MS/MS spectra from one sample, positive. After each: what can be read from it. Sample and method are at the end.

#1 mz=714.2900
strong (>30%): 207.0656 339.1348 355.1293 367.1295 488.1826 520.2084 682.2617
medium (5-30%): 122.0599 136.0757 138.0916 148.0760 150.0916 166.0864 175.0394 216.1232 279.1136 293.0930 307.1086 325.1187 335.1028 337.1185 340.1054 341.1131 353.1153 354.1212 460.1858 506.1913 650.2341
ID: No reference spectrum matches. Formula: undetermined. Neutral losses: CH4O to 682.2617. Low-mass fragments fit 150.0916 C9H12NO+, 138.0916 C8H12NO+, 136.0757 C8H10NO+, 122.0599 C7H8NO+. tR 2.7 min.

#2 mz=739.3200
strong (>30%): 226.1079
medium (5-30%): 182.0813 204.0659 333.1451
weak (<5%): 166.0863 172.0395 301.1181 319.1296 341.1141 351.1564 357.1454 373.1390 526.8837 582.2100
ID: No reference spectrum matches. Ranked ion formulas (unconfirmed): C37H47N4O12+ (score 0.11, explains 97%). tR 2.7 min.

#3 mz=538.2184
strong (>30%): 138.0915 [C8H12NO+] 166.0866 [C9H12NO2+] 506.1930 [C27H28N3O7+ loss of CH4O]
medium (5-30%): 96.0807 [C6H10N+] 108.0808 [C7H10N+] 110.0965 [C7H12N+] 120.0810 [C8H10N+] 136.0761 [C8H10NO+] 172.0395 [C10H6NO2+] 190.0498 [C10H8NO3+] 193.0500 [C10H9O4+] 204.0661 [C11H10NO3+] 265.0976 [C16H13N2O2+] 273.1236 [C15H17N2O3+] 278.0655 [C13H12NO6+] 279.1137 [C17H15N2O2+] 293.0925 [C17H13N2O3+] 297.1228 [C17H17N2O3+] 313.1186 [C17H17N2O4+] 325.1190 [C18H17N2O4+] 335.1019 [C19H15N2O4+] 341.1143 [C18H17N2O5+] 353.1143 [C19H17N2O5+] 460.1880 [C26H26N3O5+ loss of C2H6O3] 465.1912 [C27H29O7+ loss of CH3N3O] 478.1979 [C26H28N3O6+ loss of C2H4O2] 488.1830 [C27H26N3O6+ loss of CH6O2]
weak (<5%): 175.0755 [C11H11O2+]
ID: Ion C28H32N3O8+, likely [M+H]+ of C28H31N3O8; structure open. tR 2.7 min.

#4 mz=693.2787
strong (>30%): 259.1080 [C14H15N2O3+] 301.1184 [C16H17N2O4+] 319.1293 [C16H19N2O5+]
medium (5-30%): 204.0659 [C11H10NO3+] 273.1237 [C15H17N2O3+] 325.1188 [C18H17N2O4+] 337.1398 [C16H21N2O6+]
weak (<5%): 122.0602 124.0759 136.0759 138.0915 150.0554 152.0707 166.0867 172.0396 [C10H6NO2+] 190.0502 214.0865 228.1025 241.0979 247.1085 255.1132 [C15H15N2O2+] 256.0972 257.1284 283.1079 343.1298 357.1450 371.1236 675.2672
ID: Ion C35H41N4O11+, likely [M+H]+ of C35H40N4O11; structure open. tR 2.7 min.

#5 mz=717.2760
strong (>30%): 528.1750 [C27H27N3NaO7+] 717.2754 [precursor]
medium (5-30%): 143.1180 [C7H15N2O+] 179.0554 [C6H11O6+] 180.0634 [C7H11NNaO3+] 375.0962 [C19H16N2NaO5+] 484.1839 500.1825 [C28H26N3O6+] 502.1955 [C26H29N3NaO6+] 560.2009 [C28H31N3NaO8+] 685.2495 [C34H38N4NaO10+ loss of CH4O]
weak (<5%): 83.0106 163.0396 284.2519 321.1212 342.1151 347.1001 359.1228 360.1236 362.0874 380.1338 381.1385 382.1414 460.1862 488.1799 [C25H27N3NaO6+] 641.2596
ID: Best ion formula, uncertain: C35H42N4NaO11+. Another ion of the same compound would help confirm this. tR 2.8 min.

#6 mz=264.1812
strong (>30%): 109.1014 [C8H13+] 173.1175 [C9H17O3+ loss of C3H9NO2] 229.1439 [C12H21O4+ loss of H2O + NH3]
medium (5-30%): 119.0858 [C9H11+] 137.0964 [C9H13O+] 155.1068 [C9H15O2+]
weak (<5%): 81.0700 83.0859 85.0650 91.0544 93.0702 95.0858 103.0393 111.0807
ID: Tentatively the lipid MG 9:1;O (C12H22O5, [M+NH4]+). tR 2.8 min.

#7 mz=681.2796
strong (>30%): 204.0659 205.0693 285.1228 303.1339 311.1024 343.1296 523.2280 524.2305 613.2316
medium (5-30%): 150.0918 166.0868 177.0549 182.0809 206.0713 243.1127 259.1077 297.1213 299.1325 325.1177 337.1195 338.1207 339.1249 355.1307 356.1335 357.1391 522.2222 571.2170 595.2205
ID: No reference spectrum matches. Formula: undetermined. Low-mass fragments fit 166.0868 C9H12NO2+, 150.0918 C9H12NO+. tR 2.8 min.

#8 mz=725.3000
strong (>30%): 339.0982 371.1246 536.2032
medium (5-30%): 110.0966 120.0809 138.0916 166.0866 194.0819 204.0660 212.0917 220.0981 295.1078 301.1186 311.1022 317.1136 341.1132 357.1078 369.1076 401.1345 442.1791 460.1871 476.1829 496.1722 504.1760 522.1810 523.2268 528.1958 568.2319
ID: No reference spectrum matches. Formula: undetermined. Low-mass fragments fit 138.0916 C8H12NO+, 120.0809 C8H10N+, 110.0966 C7H12N+. tR 2.8 min.

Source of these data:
Sample origin: Cucumis melo
MS platform: Q Exactive
Run details: treatment: Pseudomonas 1606 and 3610 together; material: leaf 4
Title: bacterized plants
Keywords: Bacterized plants
